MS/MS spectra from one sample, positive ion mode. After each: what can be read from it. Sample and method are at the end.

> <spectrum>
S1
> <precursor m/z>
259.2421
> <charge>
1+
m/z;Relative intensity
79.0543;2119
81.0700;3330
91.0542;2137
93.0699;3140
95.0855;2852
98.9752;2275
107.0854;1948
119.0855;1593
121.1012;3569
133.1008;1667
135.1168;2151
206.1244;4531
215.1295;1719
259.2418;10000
Composition C19H31+; not identified further. Confidence 1.00. RT = 550 s.
Fragment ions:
259.2418: precursor
119.0855: C9H11+
107.0854: C8H11+
95.0855: C7H11+
93.0699: C7H9+
91.0542: C7H7+
81.0700: C6H9+
79.0543: C6H7+

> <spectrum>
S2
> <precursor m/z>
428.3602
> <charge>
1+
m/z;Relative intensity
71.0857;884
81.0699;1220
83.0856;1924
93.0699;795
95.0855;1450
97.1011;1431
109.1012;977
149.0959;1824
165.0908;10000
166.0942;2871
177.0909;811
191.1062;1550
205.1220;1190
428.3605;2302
Small ions: 149.0959 C10H13O+, 109.1012 C8H13+, 97.1011 C7H13+, 95.0855 C7H11+, 93.0699 C7H9+, 83.0856 C6H11+, 81.0699 C6H9+, 71.0857 C5H11+. RT = 599 s

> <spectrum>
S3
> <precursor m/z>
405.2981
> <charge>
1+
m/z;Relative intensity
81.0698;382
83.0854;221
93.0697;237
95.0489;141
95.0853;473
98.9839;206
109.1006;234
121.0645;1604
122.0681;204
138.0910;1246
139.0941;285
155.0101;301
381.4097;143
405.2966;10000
C23H42NaO4+; most likely C23H42O4 as [M+Na]+. No structure assigned. This ion alone may not settle the call. Confidence 0.75. RT = 634 s.
Fragment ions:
405.2966: precursor
121.0645: C8H9O+
109.1006: C8H13+
95.0853: C7H11+
95.0489: C6H7O+
93.0697: C7H9+
83.0854: C6H11+
81.0698: C6H9+

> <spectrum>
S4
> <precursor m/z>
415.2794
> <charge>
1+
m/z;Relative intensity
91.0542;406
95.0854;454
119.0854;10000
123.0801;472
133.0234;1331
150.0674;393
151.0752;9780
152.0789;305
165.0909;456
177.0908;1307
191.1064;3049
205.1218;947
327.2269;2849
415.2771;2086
Small ions: 119.0854 C9H11+. Tentative formulas, best first: C21H39N2O6+ (score 0.25, explains 94%). RT = 616 s

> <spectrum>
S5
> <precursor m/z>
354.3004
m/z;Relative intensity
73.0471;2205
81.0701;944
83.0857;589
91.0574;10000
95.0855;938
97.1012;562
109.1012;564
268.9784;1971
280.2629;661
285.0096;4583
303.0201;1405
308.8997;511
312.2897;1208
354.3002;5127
Neutral losses: C2H2O to 312.2897. Small ions: 109.1012 C8H13+, 97.1012 C7H13+, 95.0855 C7H11+, 83.0857 C6H11+, 81.0701 C6H9+. RT = 584 s

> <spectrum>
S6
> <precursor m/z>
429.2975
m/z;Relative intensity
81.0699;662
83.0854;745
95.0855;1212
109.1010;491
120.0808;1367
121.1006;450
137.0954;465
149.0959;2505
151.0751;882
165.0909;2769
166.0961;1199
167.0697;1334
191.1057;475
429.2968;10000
Small ions: 165.0909 C10H13O2+, 149.0959 C10H13O+, 120.0808 C8H10N+, 109.1010 C8H13+, 95.0855 C7H11+, 83.0854 C6H11+, 81.0699 C6H9+. Commonly read as 120.0808 (phenylalanine immonium), though other structures fit. RT = 588 s

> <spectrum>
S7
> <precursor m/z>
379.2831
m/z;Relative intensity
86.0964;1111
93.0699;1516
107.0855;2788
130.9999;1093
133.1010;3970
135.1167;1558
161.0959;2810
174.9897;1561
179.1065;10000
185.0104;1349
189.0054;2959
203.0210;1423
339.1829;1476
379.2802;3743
Small ions: 107.0855 C8H11+, 93.0699 C7H9+, 86.0964 C5H12N+. RT = 598 s

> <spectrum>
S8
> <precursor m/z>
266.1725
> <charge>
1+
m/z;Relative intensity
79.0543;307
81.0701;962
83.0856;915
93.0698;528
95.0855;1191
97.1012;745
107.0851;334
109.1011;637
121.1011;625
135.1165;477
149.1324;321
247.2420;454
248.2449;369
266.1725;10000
Tentative composition C13H25NNaO3+. This ion alone may not settle the call. Confidence 0.88. RT = 576 s.
Fragment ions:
266.1725: precursor
149.1324: C11H17+
109.1011: C8H13+
107.0851: C8H11+
97.1012: C7H13+
95.0855: C7H11+
93.0698: C7H9+
83.0856: C6H11+
81.0701: C6H9+
79.0543: C6H7+

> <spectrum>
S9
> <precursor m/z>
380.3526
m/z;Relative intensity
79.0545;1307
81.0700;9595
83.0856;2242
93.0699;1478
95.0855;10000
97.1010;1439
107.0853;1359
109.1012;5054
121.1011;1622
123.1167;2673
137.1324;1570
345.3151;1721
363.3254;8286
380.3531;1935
C24H46NO2+; most likely C24H42O2 as [M+NH4]+. No structure assigned. Confidence 0.84. RT = 569 s.
Fragment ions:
380.3531: precursor
363.3254: C24H43O2+ (NH3 lost)
345.3151: C24H41O+ (H2O + NH3 lost)
137.1324: C10H17+
109.1012: C8H13+
107.0853: C8H11+
97.1010: C7H13+
95.0855: C7H11+
93.0699: C7H9+
83.0856: C6H11+
81.0700: C6H9+
79.0545: C6H7+

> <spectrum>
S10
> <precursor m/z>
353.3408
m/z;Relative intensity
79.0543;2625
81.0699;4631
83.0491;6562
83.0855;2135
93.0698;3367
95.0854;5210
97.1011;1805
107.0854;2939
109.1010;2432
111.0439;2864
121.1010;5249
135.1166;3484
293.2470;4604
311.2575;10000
Small ions: 111.0439 C6H7O2+, 109.1010 C8H13+, 107.0854 C8H11+, 97.1011 C7H13+, 95.0854 C7H11+, 93.0698 C7H9+, 83.0855 C6H11+, 83.0491 C5H7O+, 81.0699 C6H9+, 79.0543 C6H7+. RT = 600 s

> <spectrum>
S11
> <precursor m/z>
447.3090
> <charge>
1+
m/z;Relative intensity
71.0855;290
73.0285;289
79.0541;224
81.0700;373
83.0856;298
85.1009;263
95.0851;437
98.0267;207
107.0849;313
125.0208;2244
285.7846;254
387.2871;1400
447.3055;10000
Neutral losses: C2H4O2 to 387.2871. Small ions: 107.0849 C8H11+, 95.0851 C7H11+, 85.1009 C6H13+, 83.0856 C6H11+, 81.0700 C6H9+, 79.0541 C6H7+, 73.0285 C3H5O2+, 71.0855 C5H11+. RT = 628 s

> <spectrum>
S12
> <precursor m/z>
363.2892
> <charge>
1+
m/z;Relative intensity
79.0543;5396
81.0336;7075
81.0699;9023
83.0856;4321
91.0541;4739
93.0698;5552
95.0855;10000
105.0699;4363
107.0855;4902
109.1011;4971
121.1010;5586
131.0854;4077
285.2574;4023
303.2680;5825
Composition C23H39O3+; not identified further. This scan alone may not settle the call. Confidence 0.90. RT = 623 s.
Fragment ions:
303.2680: C21H35O+ (C2H4O2 lost)
285.2574: C21H33+ (C2H6O3 lost)
131.0854: C10H11+
109.1011: C8H13+
107.0855: C8H11+
105.0699: C8H9+
95.0855: C7H11+
93.0698: C7H9+
91.0541: C7H7+
83.0856: C6H11+
81.0699: C6H9+
81.0336: C5H5O+
79.0543: C6H7+

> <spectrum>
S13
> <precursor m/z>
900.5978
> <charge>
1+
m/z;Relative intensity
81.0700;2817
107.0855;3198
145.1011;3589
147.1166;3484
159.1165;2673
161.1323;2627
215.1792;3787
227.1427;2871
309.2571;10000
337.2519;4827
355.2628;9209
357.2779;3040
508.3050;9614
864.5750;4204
Neutral losses: 2 H2O to 864.5750. Small ions: 161.1323 C12H17+, 159.1165 C12H15+, 147.1166 C11H15+, 145.1011 C11H13+, 107.0855 C8H11+, 81.0700 C6H9+. RT = 608 s

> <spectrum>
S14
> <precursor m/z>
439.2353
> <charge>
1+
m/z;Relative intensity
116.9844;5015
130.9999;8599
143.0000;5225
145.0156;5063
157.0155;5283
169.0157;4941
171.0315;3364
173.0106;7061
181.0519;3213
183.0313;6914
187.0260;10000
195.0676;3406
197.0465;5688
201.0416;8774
No annotation. RT = 608 s

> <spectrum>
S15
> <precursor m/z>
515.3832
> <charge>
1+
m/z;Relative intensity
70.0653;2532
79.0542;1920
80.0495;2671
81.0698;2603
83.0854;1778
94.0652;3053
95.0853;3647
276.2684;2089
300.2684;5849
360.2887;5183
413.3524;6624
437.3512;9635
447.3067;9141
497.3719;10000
Tentative composition C31H51N2O4+. Confidence 0.54. RT = 600 s.
Fragment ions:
497.3719: C31H49N2O3+ (H2O lost)
437.3512: C29H45N2O+ (C2H6O3 lost)
413.3524: C27H45N2O+
360.2887: C23H38NO2+
300.2684: C21H34N+
276.2684: C19H34N+
95.0853: C7H11+
94.0652: C6H8N+
83.0854: C6H11+
81.0698: C6H9+
80.0495: C5H6N+
79.0542: C6H7+
70.0653: C4H8N+

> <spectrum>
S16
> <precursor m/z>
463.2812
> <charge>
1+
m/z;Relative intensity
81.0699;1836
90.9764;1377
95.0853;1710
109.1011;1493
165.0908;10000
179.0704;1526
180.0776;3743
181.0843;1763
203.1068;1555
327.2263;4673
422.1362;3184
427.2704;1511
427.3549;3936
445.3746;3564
Small ions: 109.1011 C8H13+, 95.0853 C7H11+, 81.0699 C6H9+. RT = 599 s

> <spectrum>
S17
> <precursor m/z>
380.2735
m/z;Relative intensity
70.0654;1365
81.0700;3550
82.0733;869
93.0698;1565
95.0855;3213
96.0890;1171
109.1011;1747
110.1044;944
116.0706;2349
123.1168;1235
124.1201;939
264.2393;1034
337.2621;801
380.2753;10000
Small ions: 116.0706 C5H10NO2+, 109.1011 C8H13+, 95.0855 C7H11+, 93.0698 C7H9+, 81.0700 C6H9+, 70.0654 C4H8N+. Commonly read as 70.0654 (proline immonium), though other structures fit. RT = 555 s

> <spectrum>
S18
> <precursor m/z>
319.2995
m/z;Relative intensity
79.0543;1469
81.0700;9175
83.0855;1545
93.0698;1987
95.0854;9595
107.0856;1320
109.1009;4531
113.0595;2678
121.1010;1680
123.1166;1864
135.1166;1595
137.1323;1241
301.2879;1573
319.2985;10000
C22H39O+; most likely C22H40O2 as [M+H-H2O]+. No structure assigned. Confidence 0.80. RT = 636 s.
Fragment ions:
319.2985: precursor
301.2879: C22H37+ (H2O lost)
137.1323: C10H17+
109.1009: C8H13+
107.0856: C8H11+
95.0854: C7H11+
93.0698: C7H9+
83.0855: C6H11+
81.0700: C6H9+
79.0543: C6H7+

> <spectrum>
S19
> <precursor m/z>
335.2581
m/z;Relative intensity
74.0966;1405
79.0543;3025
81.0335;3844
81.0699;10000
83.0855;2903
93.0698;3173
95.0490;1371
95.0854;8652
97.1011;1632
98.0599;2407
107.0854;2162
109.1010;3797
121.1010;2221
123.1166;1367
Tentative composition C21H35O3+. Confidence 0.88. RT = 603 s.
Fragment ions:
109.1010: C8H13+
107.0854: C8H11+
97.1011: C7H13+
95.0854: C7H11+
95.0490: C6H7O+
93.0698: C7H9+
83.0855: C6H11+
81.0699: C6H9+
81.0335: C5H5O+
79.0543: C6H7+

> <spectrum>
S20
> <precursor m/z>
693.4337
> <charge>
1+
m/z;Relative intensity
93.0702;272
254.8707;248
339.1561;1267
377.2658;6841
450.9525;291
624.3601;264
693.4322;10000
Tentative formulas, best first: C40H62NaO8+ (score 0.22, explains 73%). RT = 612 s

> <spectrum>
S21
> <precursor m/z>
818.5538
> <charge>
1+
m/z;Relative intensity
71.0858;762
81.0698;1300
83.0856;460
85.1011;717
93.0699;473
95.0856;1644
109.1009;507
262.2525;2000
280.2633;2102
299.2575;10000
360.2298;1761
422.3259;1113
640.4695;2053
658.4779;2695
Small ions: 109.1009 C8H13+, 95.0856 C7H11+, 85.1011 C6H13+, 81.0698 C6H9+, 71.0858 C5H11+. RT = 637 s

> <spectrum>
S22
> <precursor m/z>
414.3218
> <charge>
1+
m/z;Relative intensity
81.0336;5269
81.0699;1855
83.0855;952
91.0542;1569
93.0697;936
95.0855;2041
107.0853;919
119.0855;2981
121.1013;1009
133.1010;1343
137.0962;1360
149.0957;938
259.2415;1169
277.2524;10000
C23H44NO5+; most likely C23H40O5 as [M+NH4]+. No structure assigned. Confidence 0.78. RT = 602 s.
Fragment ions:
277.2524: C19H33O+
149.0957: C10H13O+
137.0962: C9H13O+
119.0855: C9H11+
107.0853: C8H11+
95.0855: C7H11+
93.0697: C7H9+
91.0542: C7H7+
83.0855: C6H11+
81.0699: C6H9+
81.0336: C5H5O+

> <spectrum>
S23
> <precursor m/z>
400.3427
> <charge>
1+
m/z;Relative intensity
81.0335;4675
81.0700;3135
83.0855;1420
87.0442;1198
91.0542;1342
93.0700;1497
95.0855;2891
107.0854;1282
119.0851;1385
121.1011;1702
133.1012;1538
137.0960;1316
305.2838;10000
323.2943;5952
C23H46NO4+; most likely C23H42O4 as [M+NH4]+. No structure assigned. This scan alone may not settle the call. Confidence 0.75. RT = 607 s.
Fragment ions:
323.2943: C21H39O2+ (C2H7NO2 lost)
305.2838: C21H37O+ (C2H9NO3 lost)
137.0960: C9H13O+
119.0851: C9H11+
107.0854: C8H11+
95.0855: C7H11+
93.0700: C7H9+
91.0542: C7H7+
87.0442: C4H7O2+
83.0855: C6H11+
81.0700: C6H9+
81.0335: C5H5O+

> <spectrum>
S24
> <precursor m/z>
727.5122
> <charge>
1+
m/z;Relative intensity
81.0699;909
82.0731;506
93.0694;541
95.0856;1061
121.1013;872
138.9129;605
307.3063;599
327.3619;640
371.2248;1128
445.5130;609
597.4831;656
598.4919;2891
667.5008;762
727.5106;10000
Tentative composition C42H72NaO8+. Confidence 0.56. RT = 589 s.
Fragment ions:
727.5106: precursor
598.4919: C37H67NaO4+•
597.4831: C37H66NaO4+
327.3619: C22H47O+
95.0856: C7H11+
93.0694: C7H9+
81.0699: C6H9+

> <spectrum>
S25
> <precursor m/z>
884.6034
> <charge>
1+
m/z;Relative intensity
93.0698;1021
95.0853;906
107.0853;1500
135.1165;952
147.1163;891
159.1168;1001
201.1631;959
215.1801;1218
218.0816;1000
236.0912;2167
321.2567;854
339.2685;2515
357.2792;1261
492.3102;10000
Small ions: 159.1168 C12H15+, 147.1163 C11H15+, 107.0853 C8H11+, 95.0853 C7H11+, 93.0698 C7H9+. RT = 612 s

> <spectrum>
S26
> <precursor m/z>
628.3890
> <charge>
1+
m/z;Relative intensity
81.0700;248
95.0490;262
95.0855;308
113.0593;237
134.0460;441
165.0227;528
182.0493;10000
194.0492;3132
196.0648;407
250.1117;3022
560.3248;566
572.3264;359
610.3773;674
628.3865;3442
Tentative formulas, best first: C33H60NO6P2+ (score 0.89, explains 89%). The first would be C33H59NO6P2 as [M+H]+. Under C33H60NO6P2+: fragments: 610.3773 C33H58NO5P2+, 560.3248 C28H52NO6P2+. RT = 631 s

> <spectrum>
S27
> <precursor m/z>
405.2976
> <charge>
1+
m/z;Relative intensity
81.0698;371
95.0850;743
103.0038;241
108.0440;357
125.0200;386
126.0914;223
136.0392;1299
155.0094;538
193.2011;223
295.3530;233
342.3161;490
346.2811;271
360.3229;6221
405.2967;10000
Composition C23H42NaO4+; not identified further. This ion alone may not settle the call. RT = 603 s

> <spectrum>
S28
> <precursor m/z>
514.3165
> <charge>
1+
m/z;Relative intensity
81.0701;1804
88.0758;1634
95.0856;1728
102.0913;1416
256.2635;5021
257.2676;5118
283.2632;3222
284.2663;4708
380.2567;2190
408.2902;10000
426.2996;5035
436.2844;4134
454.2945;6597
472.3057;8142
Neutral losses: C2H2O to 472.3057, C2H4O2 to 454.2945. Tentative formulas, best first: C30H44NO6+ (score 0.71, explains 84%). Under C30H44NO6+: peaks explained: 472.3057 C28H42NO5+, 454.2945 C28H40NO4+, 436.2844 C28H38NO3+, 426.2996 C27H40NO3+, 408.2902 C27H38NO2+, 380.2567 C25H34NO2+, 283.2632 C18H35O2+, 256.2635 C16H34NO+, 102.0913 C5H12NO+, 95.0856 C7H11+, 88.0758 C4H10NO+, 81.0701 C6H9+. RT = 581 s

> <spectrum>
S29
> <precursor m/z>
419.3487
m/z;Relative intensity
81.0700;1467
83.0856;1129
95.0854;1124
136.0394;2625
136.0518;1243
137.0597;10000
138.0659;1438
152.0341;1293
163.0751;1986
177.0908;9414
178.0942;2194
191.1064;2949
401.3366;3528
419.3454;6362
Small ions: 137.0597 C8H9O2+, 95.0854 C7H11+, 83.0856 C6H11+, 81.0700 C6H9+. Tentative formulas, best first: C22H47N2O5+ (score 0.27, explains 96%). RT = 596 s

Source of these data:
Listed for the study as a whole: Homo sapiens, Solanum lycopersicum
MS platform: Q Exactive
Preparation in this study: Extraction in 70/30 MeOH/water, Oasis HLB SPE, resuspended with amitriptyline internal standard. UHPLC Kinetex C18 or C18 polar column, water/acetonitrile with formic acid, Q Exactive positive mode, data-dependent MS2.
Study design: Benchmark dataset of mixtures of four extracts (human serum reference material, two human fecal samples, tomato seedling) combined at defined ratios. Runs were acquired on a Q Exactive under three chromatographic conditions to test ordination methods on gradients of sample proportions.
Method: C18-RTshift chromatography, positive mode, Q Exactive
Extract: 70/30 methanol/water, SPE
Group: mixture percent fecal 1_fecal 2_tomato_serum: 75_0_0_25
Material: mixture of extracts
Dataset: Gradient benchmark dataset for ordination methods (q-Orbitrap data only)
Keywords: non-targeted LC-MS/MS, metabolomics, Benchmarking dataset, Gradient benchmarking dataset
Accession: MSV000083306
